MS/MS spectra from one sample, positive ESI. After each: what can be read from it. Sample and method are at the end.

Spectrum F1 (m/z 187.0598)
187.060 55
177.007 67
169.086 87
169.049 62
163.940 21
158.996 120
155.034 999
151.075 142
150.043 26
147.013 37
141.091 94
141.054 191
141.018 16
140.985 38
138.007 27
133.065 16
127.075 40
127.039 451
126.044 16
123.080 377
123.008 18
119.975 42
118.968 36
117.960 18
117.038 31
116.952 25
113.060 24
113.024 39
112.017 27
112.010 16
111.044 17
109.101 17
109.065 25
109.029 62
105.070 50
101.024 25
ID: By mass alone: 127.039 C6H7O3+, 109.029 C6H5O2+. Elutes at 34 s.

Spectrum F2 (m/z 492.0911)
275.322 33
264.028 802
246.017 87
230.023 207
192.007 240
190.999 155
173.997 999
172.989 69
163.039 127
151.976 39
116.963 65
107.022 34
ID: Not annotated. Elutes at 34 s.

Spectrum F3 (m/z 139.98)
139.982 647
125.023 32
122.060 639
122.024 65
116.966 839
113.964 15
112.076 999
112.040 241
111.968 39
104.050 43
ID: No confident match or formula. Elutes at 36 s.

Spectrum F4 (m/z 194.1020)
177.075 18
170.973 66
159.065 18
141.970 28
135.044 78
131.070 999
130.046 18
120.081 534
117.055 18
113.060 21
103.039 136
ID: By mass alone: 103.039 C4H7O3+. Elutes at 37 s.

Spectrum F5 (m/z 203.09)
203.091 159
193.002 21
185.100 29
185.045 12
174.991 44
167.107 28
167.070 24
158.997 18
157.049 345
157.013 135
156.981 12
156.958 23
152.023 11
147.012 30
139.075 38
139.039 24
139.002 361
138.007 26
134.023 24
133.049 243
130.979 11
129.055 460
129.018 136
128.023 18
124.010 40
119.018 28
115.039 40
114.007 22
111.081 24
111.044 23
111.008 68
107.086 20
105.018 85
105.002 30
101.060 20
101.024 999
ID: By mass alone: 105.018 C3H5O4+, 101.024 C4H5O3+. Elutes at 37 s.

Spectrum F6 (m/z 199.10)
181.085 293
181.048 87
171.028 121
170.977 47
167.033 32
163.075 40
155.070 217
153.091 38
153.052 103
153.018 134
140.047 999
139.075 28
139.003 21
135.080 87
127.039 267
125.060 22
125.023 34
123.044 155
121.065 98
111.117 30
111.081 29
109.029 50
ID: Unassigned. Elutes at 38 s.

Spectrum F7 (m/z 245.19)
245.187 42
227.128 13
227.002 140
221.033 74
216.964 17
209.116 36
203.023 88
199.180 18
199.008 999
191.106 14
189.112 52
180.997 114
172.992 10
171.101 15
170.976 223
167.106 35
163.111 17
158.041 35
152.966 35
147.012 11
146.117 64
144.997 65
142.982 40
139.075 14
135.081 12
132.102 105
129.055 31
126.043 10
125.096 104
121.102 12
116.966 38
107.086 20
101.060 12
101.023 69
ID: By mass alone: 125.096 C8H13O+. Elutes at 38 s.

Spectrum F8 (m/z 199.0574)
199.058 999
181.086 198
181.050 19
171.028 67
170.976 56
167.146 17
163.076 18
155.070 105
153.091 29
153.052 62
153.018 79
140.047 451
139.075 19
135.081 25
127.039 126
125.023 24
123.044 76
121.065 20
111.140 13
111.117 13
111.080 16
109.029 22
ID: By mass alone: 127.039 C6H7O3+, 125.023 C6H5O3+. Elutes at 39 s.

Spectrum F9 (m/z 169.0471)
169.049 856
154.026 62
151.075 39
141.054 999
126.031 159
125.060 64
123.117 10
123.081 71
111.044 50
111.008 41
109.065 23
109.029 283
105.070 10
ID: Not annotated. Elutes at 39 s.

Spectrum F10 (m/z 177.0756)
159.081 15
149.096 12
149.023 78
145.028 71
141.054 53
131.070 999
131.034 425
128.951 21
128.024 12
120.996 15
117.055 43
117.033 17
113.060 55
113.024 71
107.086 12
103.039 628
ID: By mass alone: 131.070 C6H11O3+, 113.060 C6H9O2+, 103.039 C4H7O3+. Elutes at 39 s.

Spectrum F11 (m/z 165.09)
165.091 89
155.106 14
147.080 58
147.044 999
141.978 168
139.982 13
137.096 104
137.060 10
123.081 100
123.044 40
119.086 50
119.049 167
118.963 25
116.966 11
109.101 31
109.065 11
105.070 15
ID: By mass alone: 123.081 C8H11O+. Elutes at 39 s.

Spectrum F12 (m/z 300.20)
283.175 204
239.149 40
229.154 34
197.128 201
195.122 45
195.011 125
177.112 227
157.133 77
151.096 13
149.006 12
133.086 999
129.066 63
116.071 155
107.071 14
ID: By mass alone: 116.071 C5H10NO2+. Elutes at 39 s.

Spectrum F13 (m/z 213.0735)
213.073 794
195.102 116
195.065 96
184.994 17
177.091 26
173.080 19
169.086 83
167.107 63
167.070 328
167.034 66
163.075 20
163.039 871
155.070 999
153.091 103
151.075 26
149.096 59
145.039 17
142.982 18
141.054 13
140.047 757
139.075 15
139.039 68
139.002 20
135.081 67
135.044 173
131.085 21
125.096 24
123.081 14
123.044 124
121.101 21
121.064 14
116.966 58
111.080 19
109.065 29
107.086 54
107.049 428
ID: By mass alone: 139.039 C7H7O3+. Elutes at 40 s.

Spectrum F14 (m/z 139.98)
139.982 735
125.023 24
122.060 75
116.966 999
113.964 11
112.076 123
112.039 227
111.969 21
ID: Unassigned. Elutes at 42 s.

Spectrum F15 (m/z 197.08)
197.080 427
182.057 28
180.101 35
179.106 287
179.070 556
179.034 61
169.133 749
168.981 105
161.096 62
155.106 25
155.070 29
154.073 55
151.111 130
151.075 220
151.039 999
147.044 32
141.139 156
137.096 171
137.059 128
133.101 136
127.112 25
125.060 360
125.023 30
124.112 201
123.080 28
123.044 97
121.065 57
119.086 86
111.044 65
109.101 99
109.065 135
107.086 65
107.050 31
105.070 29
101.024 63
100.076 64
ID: By mass alone: 125.060 C7H9O2+, 123.044 C7H7O2+, 119.086 C9H11+, 109.101 C8H13+, 109.065 C7H9O+. Elutes at 42 s.

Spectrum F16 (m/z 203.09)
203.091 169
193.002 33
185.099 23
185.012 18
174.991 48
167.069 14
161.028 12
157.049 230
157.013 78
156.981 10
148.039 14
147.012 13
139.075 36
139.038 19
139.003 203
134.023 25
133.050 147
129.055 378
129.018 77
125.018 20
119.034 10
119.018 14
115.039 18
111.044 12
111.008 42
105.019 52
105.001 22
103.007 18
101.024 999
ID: By mass alone: 129.055 C6H9O3+, 105.019 C3H5O4+, 101.024 C4H5O3+. Elutes at 43 s.

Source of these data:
The study covers: Homo sapiens, Felis catus
Acquired on: qExactive
Preparation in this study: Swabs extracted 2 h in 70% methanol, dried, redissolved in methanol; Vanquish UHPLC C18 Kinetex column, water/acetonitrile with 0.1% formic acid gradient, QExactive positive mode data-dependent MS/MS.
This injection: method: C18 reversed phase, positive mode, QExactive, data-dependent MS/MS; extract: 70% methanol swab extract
Title: Fermentation Festival Samples GNPS
Keywords: Fermentation
Repository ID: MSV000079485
